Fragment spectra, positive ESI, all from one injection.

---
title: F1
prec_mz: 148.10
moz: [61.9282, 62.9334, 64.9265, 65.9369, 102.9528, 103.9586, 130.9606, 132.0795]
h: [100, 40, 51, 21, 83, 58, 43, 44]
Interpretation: Reads as inorganic or metal-containing ion. RT = 14.2 min

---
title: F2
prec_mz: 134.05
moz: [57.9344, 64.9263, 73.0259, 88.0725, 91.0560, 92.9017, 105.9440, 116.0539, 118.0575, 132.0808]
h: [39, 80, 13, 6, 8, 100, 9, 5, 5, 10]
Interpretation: Reads as inorganic or metal-containing ion. This scan alone may not settle the call. RT = 14.2 min

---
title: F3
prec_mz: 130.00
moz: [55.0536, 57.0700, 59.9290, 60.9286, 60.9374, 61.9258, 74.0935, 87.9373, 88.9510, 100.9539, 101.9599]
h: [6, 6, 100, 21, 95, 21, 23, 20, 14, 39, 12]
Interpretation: Reads as inorganic or metal-containing ion. RT = 14.2 min

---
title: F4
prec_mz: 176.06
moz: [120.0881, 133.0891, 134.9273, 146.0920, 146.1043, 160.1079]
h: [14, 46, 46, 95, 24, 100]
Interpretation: Not annotated. RT = 14.3 min

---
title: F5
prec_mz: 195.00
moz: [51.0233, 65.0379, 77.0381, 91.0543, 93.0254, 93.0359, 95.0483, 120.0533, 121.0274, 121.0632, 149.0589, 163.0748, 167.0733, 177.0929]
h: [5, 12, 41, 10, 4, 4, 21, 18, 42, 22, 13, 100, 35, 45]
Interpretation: No annotation. RT = 14.3 min

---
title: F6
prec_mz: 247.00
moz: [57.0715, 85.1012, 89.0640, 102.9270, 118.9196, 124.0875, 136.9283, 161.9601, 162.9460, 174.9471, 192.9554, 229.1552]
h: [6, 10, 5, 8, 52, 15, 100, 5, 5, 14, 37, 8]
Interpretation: Reads as inorganic or metal-containing ion. RT = 14.3 min

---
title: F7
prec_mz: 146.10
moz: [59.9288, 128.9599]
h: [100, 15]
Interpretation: Reads as inorganic or metal-containing ion. This scan alone may not settle the call. RT = 14.4 min

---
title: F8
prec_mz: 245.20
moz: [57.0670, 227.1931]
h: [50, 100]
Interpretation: Reads as inorganic or metal-containing ion. This scan alone may not settle the call. RT = 14.4 min

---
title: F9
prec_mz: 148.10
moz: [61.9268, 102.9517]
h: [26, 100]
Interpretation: Reads as inorganic or metal-containing ion. RT = 14.4 min

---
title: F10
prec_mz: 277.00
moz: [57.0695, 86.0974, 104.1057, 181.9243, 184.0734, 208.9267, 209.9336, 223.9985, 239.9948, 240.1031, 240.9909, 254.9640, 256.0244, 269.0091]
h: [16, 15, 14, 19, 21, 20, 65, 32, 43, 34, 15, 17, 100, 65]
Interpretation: Unknown. RT = 14.4 min

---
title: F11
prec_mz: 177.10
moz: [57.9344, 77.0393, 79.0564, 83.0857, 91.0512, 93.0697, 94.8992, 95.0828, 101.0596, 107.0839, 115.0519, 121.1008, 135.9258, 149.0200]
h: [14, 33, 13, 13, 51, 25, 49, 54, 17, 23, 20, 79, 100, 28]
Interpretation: Unknown. RT = 14.5 min

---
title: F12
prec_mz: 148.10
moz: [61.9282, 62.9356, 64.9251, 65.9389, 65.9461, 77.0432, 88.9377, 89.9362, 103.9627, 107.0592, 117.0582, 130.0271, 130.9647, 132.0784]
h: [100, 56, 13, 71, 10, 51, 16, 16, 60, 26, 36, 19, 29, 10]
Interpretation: Reads as inorganic or metal-containing ion. This scan alone may not settle the call. RT = 14.5 min

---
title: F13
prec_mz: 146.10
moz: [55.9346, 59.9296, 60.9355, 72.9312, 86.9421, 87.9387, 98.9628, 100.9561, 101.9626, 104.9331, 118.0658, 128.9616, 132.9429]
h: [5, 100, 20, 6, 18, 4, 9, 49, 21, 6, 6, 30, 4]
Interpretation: Reads as inorganic or metal-containing ion. RT = 14.6 min

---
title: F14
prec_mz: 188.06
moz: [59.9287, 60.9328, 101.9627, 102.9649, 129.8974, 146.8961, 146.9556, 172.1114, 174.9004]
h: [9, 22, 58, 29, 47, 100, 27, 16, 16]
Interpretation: Reads as inorganic or metal-containing ion. RT = 14.6 min

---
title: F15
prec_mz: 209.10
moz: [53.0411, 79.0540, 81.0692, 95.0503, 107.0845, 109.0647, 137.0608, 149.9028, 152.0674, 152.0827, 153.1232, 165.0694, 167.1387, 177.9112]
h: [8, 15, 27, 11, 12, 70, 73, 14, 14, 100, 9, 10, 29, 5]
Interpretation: Not annotated. RT = 14.6 min

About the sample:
Organism: Mus musculus
Acquired on: ABI Sciex 5600 TripleTOF
Study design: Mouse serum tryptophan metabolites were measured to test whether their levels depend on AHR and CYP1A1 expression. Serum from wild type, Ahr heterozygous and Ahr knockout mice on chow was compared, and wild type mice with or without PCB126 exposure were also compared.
Run details: material: serum; treatment: PCB126; genotype: wild type
Study: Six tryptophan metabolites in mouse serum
